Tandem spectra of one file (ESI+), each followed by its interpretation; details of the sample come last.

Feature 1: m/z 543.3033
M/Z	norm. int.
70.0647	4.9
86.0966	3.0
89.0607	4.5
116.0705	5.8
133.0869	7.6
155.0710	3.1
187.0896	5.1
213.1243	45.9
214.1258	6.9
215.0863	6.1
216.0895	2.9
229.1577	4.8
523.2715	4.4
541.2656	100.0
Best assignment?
Tentative composition C24H47O13+. This scan alone may not settle the call. Much of the strong signal is not assigned to this ion. Retention 3.7 min.

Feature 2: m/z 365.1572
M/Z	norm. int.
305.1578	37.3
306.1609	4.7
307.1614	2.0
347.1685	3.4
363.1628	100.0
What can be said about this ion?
Tentative composition C14H30KO8+. Another ion of the same compound would help confirm this. Much of the strong signal is not assigned to this ion. Retention 3.1 min.

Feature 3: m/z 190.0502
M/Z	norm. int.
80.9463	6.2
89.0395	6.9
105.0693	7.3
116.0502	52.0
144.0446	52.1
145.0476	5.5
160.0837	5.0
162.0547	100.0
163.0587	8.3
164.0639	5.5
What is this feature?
[M+H]+ of C10H7NO3, probably Kynurenic acid, O=C(O)c1cc(=O)c2ccccc2[nH]1. Likely class: Quinolines and derivatives. (p = 0.88). Retention 1.4 min.
Fragment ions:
162.0547 C9H8NO2+ loss of CO
144.0446 C9H6NO+ loss of CH2O2
116.0502 C8H6N+ loss of C2H2O3
89.0395 C7H5+ loss of C3H3NO3
Possible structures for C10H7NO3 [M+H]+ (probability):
Kynurenic acid, O=C(O)c1cc(=O)c2ccccc2[nH]1: 88%
something else: 12%

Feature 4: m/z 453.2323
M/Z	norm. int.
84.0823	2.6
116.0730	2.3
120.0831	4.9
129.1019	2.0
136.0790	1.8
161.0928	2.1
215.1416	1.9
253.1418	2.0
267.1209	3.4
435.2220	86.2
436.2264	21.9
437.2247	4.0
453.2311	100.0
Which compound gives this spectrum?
Tentative composition C19H34N4NaO7+. Another ion of the same compound would help confirm this. (p = 0.73). Retention 3.4 min.
Fragment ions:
453.2311 precursor
435.2220 C19H32N4NaO6+ loss of H2O

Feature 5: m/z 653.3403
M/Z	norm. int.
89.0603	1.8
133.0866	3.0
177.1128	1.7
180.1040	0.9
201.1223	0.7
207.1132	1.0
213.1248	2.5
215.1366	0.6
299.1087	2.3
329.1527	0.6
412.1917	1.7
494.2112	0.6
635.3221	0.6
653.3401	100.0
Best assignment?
Tentative composition C28H54NaO15+. Another ion of the same compound would help confirm this. (p = 0.61). Retention 3.9 min.
Fragment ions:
653.3401 precursor
635.3221 C28H52NaO14+ loss of H2O
177.1128 C8H17O4+
133.0866 C6H13O3+
89.0603 C4H9O2+

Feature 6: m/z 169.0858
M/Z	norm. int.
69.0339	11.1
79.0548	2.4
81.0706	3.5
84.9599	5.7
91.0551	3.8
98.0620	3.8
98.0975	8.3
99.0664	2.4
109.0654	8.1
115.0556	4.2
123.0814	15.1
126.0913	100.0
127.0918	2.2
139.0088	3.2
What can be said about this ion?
Likely formula C9H12O3 ([M+H]+, ion C9H13O3+). Much of the strong signal is not assigned to this ion. Retention 1.1 min.

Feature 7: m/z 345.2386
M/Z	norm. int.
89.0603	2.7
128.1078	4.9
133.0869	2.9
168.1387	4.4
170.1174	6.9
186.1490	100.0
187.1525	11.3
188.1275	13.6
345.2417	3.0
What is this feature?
Likely formula C17H32N2O5 ([M+H]+, ion C17H33N2O5+). Likely class: Carboxylic acids and derivatives. (p = 0.88). Retention 3.1 min.
Fragment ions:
345.2417 precursor
188.1275 C9H18NO3+ loss of C8H15NO2
186.1490 C10H20NO2+ loss of C7H13NO3
170.1174 C9H16NO2+ loss of C8H17NO3
168.1387 C10H18NO+ loss of C7H15NO4
128.1078 C7H14NO+

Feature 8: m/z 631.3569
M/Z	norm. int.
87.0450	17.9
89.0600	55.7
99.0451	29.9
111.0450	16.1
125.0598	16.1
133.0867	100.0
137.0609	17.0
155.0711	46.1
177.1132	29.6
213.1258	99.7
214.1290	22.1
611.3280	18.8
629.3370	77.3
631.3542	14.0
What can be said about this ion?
Tentative composition C28H55O15+. This scan alone may not settle the call. (p = 0.72). Retention 3.9 min.
Fragment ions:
631.3542 precursor
213.1258 C15H17O+
177.1132 C8H17O4+
155.0711 C8H11O3+
137.0609 C8H9O2+
133.0867 C6H13O3+
125.0598 C7H9O2+
111.0450 C6H7O2+
99.0451 C5H7O2+
89.0600 C4H9O2+
87.0450 C4H7O2+

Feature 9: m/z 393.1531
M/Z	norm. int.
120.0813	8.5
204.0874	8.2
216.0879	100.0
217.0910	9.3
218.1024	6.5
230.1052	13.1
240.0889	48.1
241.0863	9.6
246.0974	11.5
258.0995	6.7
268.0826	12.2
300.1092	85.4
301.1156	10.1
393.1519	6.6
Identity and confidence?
[M+H]+ of C16H20N6O6; best candidate, uncertain: COC(=O)NC(C(=O)OC)C(O)Cc1c(C)nc2n(C)c3nc[nH]c3c(=O)n12. Likely class: Carboxylic acids and derivatives. (p = 0.64). Retention 3.3 min.
Fragment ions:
393.1519 precursor
300.1092 C14H14N5O3+ loss of C2H7NO3
230.1052 C11H12N5O+ loss of C5H9NO5
120.0813 C8H10N+
Possible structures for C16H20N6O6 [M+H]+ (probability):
COC(=O)NC(C(=O)OC)C(O)Cc1c(C)nc2n(C)c3nc[nH]c3c(=O)n12: 64%
COC(=O)NC(CC(O)c1c(C)nc2n(C)c3nc[nH]c3c(=O)n12)C(=O)OC (in silico): 3%
something else: 33%

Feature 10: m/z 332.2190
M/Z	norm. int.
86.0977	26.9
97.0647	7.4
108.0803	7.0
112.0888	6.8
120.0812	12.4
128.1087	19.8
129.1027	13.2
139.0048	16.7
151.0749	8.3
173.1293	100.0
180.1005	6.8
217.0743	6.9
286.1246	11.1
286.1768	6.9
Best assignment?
Tentative composition C15H30N3O5+. This scan alone may not settle the call. (p = 0.77). Retention 3.6 min.
Fragment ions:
286.1768 C13H24N3O4+ loss of C2H6O
180.1005 C10H14NO2+ loss of C5H16N2O3
173.1293 C8H17N2O2+ loss of C7H13NO3
151.0749 C9H11O2+ loss of C6H19N3O3
129.1027 C6H13N2O+
128.1087 C7H14NO+
120.0812 C8H10N+
108.0803 C7H10N+
97.0647 C6H9O+
86.0977 C5H12N+
Possible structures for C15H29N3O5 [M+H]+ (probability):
Ser-Ile-Ile, CCC(C)C(NC(=O)C(NC(=O)C(N)CO)C(C)CC)C(=O)O: 17%
Ser-Leu-Leu, CC(C)CC(NC(=O)C(CC(C)C)NC(=O)C(N)CO)C(=O)O: 6%
Ser-Ile-Leu, CCC(C)C(NC(=O)C(N)CO)C(=O)NC(CC(C)C)C(=O)O: 6%
Thr-Val-Leu, CC(C)CC(NC(=O)C(NC(=O)C(N)C(C)O)C(C)C)C(=O)O: 5%
Thr-Val-Ile, CCC(C)C(NC(=O)C(NC(=O)C(N)C(C)O)C(C)C)C(=O)O: 5%
something else: 61%

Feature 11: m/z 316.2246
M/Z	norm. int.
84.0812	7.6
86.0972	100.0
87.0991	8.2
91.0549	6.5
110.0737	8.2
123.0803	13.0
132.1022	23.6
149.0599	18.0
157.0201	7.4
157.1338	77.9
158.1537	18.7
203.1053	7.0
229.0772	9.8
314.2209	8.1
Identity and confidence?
Likely formula C15H29N3O4 ([M+H]+, ion C15H30N3O4+). This scan alone may not settle the call. (p = 0.87). Retention 3.5 min.
Fragment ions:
158.1537 C9H20NO+ loss of C6H10N2O3
157.1338 C8H17N2O+ loss of C7H13NO3
149.0599 C9H9O2+ loss of C6H21N3O2
132.1022 C6H14NO2+ loss of C9H16N2O2
123.0803 C8H11O+ loss of C7H19N3O3
91.0549 C7H7+
86.0972 C5H12N+
84.0812 C5H10N+

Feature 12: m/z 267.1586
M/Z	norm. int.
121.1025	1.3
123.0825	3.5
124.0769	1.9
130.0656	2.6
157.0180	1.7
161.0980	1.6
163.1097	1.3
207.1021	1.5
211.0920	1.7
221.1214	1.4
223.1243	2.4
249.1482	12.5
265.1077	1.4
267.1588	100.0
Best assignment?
Tentative composition C15H23O4+. Retention 3.9 min.

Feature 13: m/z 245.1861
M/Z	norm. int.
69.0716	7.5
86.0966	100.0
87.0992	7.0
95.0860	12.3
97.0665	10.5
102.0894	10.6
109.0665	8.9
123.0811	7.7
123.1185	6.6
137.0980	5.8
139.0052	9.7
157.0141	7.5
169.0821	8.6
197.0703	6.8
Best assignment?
Likely formula C12H24N2O3 ([M+H]+, ion C12H25N2O3+). Likely class: Carboxylic acids and derivatives. (p = 0.86). Retention 2.7 min.
Fragment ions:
123.1185 C9H15+ loss of C3H10N2O3
123.0811 C8H11O+ loss of C4H14N2O2
109.0665 C7H9O+ loss of C5H16N2O2
102.0894 C5H12NO+ loss of C7H13NO2
97.0665 C6H9O+ loss of C6H16N2O2
95.0860 C7H11+ loss of C5H14N2O3
86.0966 C5H12N+ loss of C7H13NO3
69.0716 C5H9+ loss of C7H16N2O3
Possible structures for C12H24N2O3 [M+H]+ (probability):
Leucylleucine, CC(C)CC(N)C(=O)NC(CC(C)C)C(=O)O: 9%
H-Leu-Ile-OH, CCC(C)C(NC(=O)C(N)CC(C)C)C(=O)O: 7%
something else: 84%

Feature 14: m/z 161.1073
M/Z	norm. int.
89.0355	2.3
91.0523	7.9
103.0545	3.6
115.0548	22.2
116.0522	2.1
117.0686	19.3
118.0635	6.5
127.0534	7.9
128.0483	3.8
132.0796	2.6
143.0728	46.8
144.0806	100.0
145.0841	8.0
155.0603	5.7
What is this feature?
[M+H]+ of C10H12N2, probably Tryptamine, NCCc1c[nH]c2ccccc12. Likely class: Indoles and derivatives. (p = 0.83). Retention 1.3 min.
Fragment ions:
144.0806 C10H10N+ loss of NH3
118.0635 C8H8N+ loss of C2H5N
117.0686 C9H9+ loss of CH4N2
115.0548 C9H7+ loss of CH6N2
91.0523 C7H7+ loss of C3H6N2
Possible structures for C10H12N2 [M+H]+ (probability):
Tryptamine, NCCc1c[nH]c2ccccc12: 83%
something else: 17%

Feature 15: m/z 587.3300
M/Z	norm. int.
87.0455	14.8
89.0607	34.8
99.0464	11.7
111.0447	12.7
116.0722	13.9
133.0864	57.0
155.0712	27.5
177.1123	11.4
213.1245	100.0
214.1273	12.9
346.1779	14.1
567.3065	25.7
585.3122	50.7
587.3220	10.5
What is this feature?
Ion formula C26H51O14+; adduct and structure open. This scan alone may not settle the call. Retention 3.8 min.

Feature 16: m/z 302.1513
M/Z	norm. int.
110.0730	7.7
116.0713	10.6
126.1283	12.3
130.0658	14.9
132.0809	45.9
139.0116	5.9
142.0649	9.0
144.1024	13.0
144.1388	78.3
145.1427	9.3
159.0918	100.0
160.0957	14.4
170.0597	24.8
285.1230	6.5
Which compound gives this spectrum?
Tentatively trp-pro, NC(Cc1c[nH]c2ccccc12)C(=O)N1CCCC1C(=O)O or a related isomer (C16H19N3O3, [M+H]+). (p = 0.67). Retention 3.3 min.
Fragment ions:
285.1230 C16H17N2O3+ loss of NH3
170.0597 C11H8NO+ loss of C5H12N2O2
159.0918 C10H11N2+ loss of C6H9NO3
144.1024 C7H14NO2+ loss of C9H6N2O
142.0649 C10H8N+ loss of C6H12N2O3
132.0809 C9H10N+ loss of C7H10N2O3
130.0658 C9H8N+ loss of C7H12N2O3
126.1283 C8H16N+ loss of C8H4N2O3
116.0713 C5H10NO2+ loss of C11H10N2O
Possible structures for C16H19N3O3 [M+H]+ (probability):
trp-pro, NC(Cc1c[nH]c2ccccc12)C(=O)N1CCCC1C(=O)O: 67%
something else: 33%

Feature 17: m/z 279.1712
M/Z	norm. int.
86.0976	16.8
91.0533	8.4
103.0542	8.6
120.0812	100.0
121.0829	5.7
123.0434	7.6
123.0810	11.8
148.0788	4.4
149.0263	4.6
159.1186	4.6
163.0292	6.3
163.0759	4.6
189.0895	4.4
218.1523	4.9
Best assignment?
Tentative composition C15H23N2O3+. This scan alone may not settle the call. (p = 0.68). Retention 3.5 min.
Fragment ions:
218.1523 C14H20NO+ loss of CH3NO2
189.0895 C12H13O2+ loss of C3H10N2O
163.0759 C10H11O2+ loss of C5H12N2O
159.1186 C12H15+ loss of C3H8N2O3
123.0810 C8H11O+ loss of C7H12N2O2
123.0434 C7H7O2+ loss of C8H16N2O
120.0812 C8H10N+ loss of C7H13NO3
103.0542 C8H7+ loss of C7H16N2O3
91.0533 C7H7+ loss of C8H16N2O3
86.0976 C5H12N+ loss of C10H11NO3
Possible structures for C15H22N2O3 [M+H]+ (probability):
H-Phe-Leu-OH, CC(C)CC(NC(=O)C(N)Cc1ccccc1)C(=O)O: 13%
Phenylalanylisoleucine, CCC(C)C(NC(=O)C(N)Cc1ccccc1)C(=O)O: 6%
something else: 81%

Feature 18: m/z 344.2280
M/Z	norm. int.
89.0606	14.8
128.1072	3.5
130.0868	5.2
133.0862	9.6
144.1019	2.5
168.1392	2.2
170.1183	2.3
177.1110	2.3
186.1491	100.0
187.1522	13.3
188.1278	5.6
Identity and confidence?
Tentative composition C14H34NO8+. Likely class: Organooxygen compounds. (p = 0.76). Retention 3.1 min.
Fragment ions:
188.1278 C9H18NO3+ loss of C5H16O5
186.1491 C10H20NO2+ loss of C4H14O6
133.0862 C6H13O3+
89.0606 C4H9O2+

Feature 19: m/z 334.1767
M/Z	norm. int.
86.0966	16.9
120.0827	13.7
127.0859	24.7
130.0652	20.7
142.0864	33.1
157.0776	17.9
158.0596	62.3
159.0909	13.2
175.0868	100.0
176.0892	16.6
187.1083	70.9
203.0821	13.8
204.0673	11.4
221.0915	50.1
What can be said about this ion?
Likely formula C17H23N3O4 ([M+H]+, ion C17H24N3O4+). Likely class: Carboxylic acids and derivatives. (p = 0.74). Retention 1.1 min.
Fragment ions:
221.0915 C11H13N2O3+ loss of C6H11NO
204.0673 C11H10NO3+ loss of C6H14N2O
203.0821 C11H11N2O2+ loss of C6H13NO2
187.1083 C8H15N2O3+ loss of C9H9NO
175.0868 C10H11N2O+ loss of C7H13NO3
159.0909 C10H11N2+ loss of C7H13NO4
158.0596 C10H8NO+ loss of C7H16N2O3
157.0776 C10H9N2+ loss of C7H15NO4
142.0864 C7H12NO2+ loss of C10H12N2O2
130.0652 C9H8N+
127.0859 C6H11N2O+
86.0966 C5H12N+
Possible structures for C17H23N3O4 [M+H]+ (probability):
CC(C)CC(NC(=O)C(N)CC1C(=O)Nc2ccccc21)C(=O)O: 11%
CC(C)CC(N)C(=O)NC(CC1C(=O)Nc2ccccc21)C(=O)O (in silico): 4%
something else: 85%

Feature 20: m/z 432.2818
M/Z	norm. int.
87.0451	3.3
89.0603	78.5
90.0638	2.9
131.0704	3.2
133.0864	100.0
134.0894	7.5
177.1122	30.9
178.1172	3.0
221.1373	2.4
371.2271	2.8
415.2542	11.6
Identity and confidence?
[M+NH4]+ of C18H38O10, probably Nonaethylene glycol, OCCOCCOCCOCCOCCOCCOCCOCCOCCO. (p = 0.87). Retention 3.5 min.
Fragment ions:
415.2542 C18H39O10+ loss of NH3
177.1122 C8H17O4+
133.0864 C6H13O3+
89.0603 C4H9O2+
Possible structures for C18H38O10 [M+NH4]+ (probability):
Nonaethylene glycol, OCCOCCOCCOCCOCCOCCOCCOCCOCCO: 87%
something else: 13%

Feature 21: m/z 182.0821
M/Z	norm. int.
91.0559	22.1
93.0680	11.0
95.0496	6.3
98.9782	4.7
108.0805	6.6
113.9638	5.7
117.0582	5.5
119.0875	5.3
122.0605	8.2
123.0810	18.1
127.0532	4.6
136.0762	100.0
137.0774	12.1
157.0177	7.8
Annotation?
Likely formula C9H11NO3 ([M+H]+, ion C9H12NO3+). (p = 0.89). Retention 3.7 min.
Fragment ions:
136.0762 C8H10NO+ loss of CH2O2
123.0810 C8H11O+ loss of CHNO2
122.0605 C7H8NO+ loss of C2H4O2
108.0805 C7H10N+ loss of C2H2O3
95.0496 C6H7O+ loss of C3H5NO2
93.0680 C7H9+ loss of C2H3NO3
91.0559 C7H7+ loss of C2H5NO3

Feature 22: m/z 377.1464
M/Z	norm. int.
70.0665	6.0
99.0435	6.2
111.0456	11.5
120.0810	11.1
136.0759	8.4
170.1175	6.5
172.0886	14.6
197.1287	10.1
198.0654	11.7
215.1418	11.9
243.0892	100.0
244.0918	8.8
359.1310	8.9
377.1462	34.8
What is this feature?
[M+H]+ of C17H20N4O6, probably Riboflavin, Cc1cc2nc3c(=O)[nH]c(=O)nc-3n(CC(O)C(O)C(O)CO)c2cc1C. Likely class: Pteridines and derivatives. (p = 0.76). Retention 3.3 min.
Fragment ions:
377.1462 precursor
359.1310 C17H19N4O5+ loss of H2O
243.0892 C12H11N4O2+ loss of C5H10O4
215.1418 C15H19O+ loss of C2H2N4O5
198.0654 C11H8N3O+ loss of C6H13NO5
197.1287 C10H17N2O2+ loss of C7H4N2O4
170.1175 C9H16NO2+
136.0759 C8H10NO+
120.0810 C8H10N+
111.0456 C6H7O2+
99.0435 C5H7O2+
70.0665 C4H8N+
Possible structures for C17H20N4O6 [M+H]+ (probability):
Riboflavin, Cc1cc2nc3c(=O)[nH]c(=O)nc-3n(CC(O)C(O)C(O)CO)c2cc1C: 76%
Cc1cc2nc3[nH]c(=O)n(CC(O)C(O)C(O)CO)c(=O)c3nc2cc1C: 6%
Cc1cccc2c1nc1c(=O)n(C)c(=O)nc-1n2CC(O)C(O)C(O)CO: 6%
Cc1cc2nc(-c3nnco3)c(=O)n(CC(O)C(O)C(O)CO)c2cc1C: 5%
something else: 7%

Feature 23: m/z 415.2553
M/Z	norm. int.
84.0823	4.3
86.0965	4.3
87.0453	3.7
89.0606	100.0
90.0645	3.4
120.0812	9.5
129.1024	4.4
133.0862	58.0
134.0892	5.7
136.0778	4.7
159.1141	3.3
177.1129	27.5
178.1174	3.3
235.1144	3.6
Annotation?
[M+H]+ of C18H38O10, probably Nonaethylene glycol, OCCOCCOCCOCCOCCOCCOCCOCCOCCO. Likely class: Organooxygen compounds. This scan alone may not settle the call. (p = 0.89). Retention 3.5 min.
Fragment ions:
177.1129 C8H17O4+
133.0862 C6H13O3+
89.0606 C4H9O2+
Possible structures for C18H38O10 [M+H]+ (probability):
Nonaethylene glycol, OCCOCCOCCOCCOCCOCCOCCOCCOCCO: 89%
something else: 11%

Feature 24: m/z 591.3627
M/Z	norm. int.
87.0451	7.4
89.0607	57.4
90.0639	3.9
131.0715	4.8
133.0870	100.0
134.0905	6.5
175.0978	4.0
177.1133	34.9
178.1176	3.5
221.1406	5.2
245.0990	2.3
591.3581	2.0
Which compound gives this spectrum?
[M+H]+ of C26H54O14, probably HO-PEG13-OH, OCCOCCOCCOCCOCCOCCOCCOCCOCCOCCOCCOCCOCCO. This scan alone may not settle the call. (p = 0.74). Retention 3.9 min.
Fragment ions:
591.3581 precursor
221.1406 C10H21O5+
177.1133 C8H17O4+
175.0978 C8H15O4+
133.0870 C6H13O3+
131.0715 C6H11O3+
89.0607 C4H9O2+
87.0451 C4H7O2+
Possible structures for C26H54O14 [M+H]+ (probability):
HO-PEG13-OH, OCCOCCOCCOCCOCCOCCOCCOCCOCCOCCOCCOCCOCCO: 74%
something else: 26%

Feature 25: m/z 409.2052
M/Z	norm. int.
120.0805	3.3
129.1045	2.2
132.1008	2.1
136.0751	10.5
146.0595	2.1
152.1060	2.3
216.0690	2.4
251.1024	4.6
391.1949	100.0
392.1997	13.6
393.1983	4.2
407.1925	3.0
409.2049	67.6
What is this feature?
Likely formula C19H28N4O6 ([M+H]+, ion C19H29N4O6+). This scan alone may not settle the call. (p = 0.76). Retention 3.2 min.
Fragment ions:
409.2049 precursor
391.1949 C19H27N4O5+ loss of H2O
251.1024 C12H15N2O4+ loss of C7H14N2O2
136.0751 C8H10NO+

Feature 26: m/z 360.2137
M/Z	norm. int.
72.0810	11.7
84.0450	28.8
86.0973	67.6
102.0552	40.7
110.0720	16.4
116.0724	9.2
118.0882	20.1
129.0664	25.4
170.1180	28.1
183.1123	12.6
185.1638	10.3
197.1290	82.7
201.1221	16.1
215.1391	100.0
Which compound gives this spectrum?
Tentatively Glu-Ile-Val, CCC(C)C(NC(=O)C(N)CCC(=O)O)C(=O)NC(C(=O)O)C(C)C or a related isomer (C16H29N3O6, [M+H]+). Likely class: Polypeptides. (p = 0.51). Retention 2.9 min.
Fragment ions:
215.1391 C10H19N2O3+ loss of C6H11NO3
201.1221 C9H17N2O3+ loss of C7H13NO3
197.1290 C10H17N2O2+ loss of C6H13NO4
185.1638 C10H21N2O+ loss of C6H9NO5
183.1123 C9H15N2O2+ loss of C7H15NO4
170.1180 C9H16NO2+ loss of C7H14N2O4
129.0664 C5H9N2O2+
116.0724 C5H10NO2+
110.0720 C5H8N3+
102.0552 C4H8NO2+
86.0973 C5H12N+
84.0450 C4H6NO+
72.0810 C4H10N+
Possible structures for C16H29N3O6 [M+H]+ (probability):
Glu-Ile-Val, CCC(C)C(NC(=O)C(N)CCC(=O)O)C(=O)NC(C(=O)O)C(C)C: 34%
Glu-Leu-Val, CC(C)CC(NC(=O)C(N)CCC(=O)O)C(=O)NC(C(=O)O)C(C)C: 9%
something else: 57%

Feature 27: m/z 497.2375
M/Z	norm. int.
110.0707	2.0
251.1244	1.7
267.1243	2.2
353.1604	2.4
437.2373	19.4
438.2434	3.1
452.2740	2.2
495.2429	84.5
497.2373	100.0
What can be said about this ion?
Tentative composition C20H42KO11+. Another ion of the same compound would help confirm this. Retention 3.6 min.

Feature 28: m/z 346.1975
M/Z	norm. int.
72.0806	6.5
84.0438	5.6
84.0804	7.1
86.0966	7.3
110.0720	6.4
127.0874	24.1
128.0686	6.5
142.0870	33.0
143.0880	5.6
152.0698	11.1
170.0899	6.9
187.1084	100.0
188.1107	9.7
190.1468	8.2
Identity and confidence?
Tentatively Asp-Val-Leu, CC(C)CC(NC(=O)C(NC(=O)C(N)CC(=O)O)C(C)C)C(=O)O or a related isomer (C15H27N3O6, [M+H]+). Likely class: Polypeptides. (p = 0.50). Retention 2.9 min.
Fragment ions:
187.1084 C8H15N2O3+ loss of C7H13NO3
152.0698 C8H10NO2+ loss of C7H18N2O4
142.0870 C7H12NO2+
127.0874 C6H11N2O+
110.0720 C5H8N3+
86.0966 C5H12N+
84.0804 C5H10N+
84.0438 C4H6NO+
72.0806 C4H10N+
Possible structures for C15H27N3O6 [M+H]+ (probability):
Asp-Val-Leu, CC(C)CC(NC(=O)C(NC(=O)C(N)CC(=O)O)C(C)C)C(=O)O: 17%
Asp-Val-Ile, CCC(C)C(NC(=O)C(NC(=O)C(N)CC(=O)O)C(C)C)C(=O)O: 8%
something else: 75%

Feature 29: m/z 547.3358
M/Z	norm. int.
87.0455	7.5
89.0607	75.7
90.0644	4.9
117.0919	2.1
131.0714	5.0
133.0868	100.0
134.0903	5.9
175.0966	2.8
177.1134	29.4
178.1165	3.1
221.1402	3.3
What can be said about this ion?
[M+H]+ of C24H50O13, probably dodecaethylene glycol, OCCOCCOCCOCCOCCOCCOCCOCCOCCOCCOCCOCCO. Likely class: Organooxygen compounds. (p = 0.83). Retention 3.8 min.
Fragment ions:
177.1134 C8H17O4+
133.0868 C6H13O3+
131.0714 C6H11O3+
89.0607 C4H9O2+
87.0455 C4H7O2+
Possible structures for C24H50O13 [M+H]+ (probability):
dodecaethylene glycol, OCCOCCOCCOCCOCCOCCOCCOCCOCCOCCOCCOCCO: 83%
something else: 17%

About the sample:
Organism or sample type: Homo sapiens
Instrument: maXis
Method: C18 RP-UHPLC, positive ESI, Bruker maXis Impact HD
Material: feces (swab extract)
Extract: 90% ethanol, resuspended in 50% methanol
Title: feeding study
Accession: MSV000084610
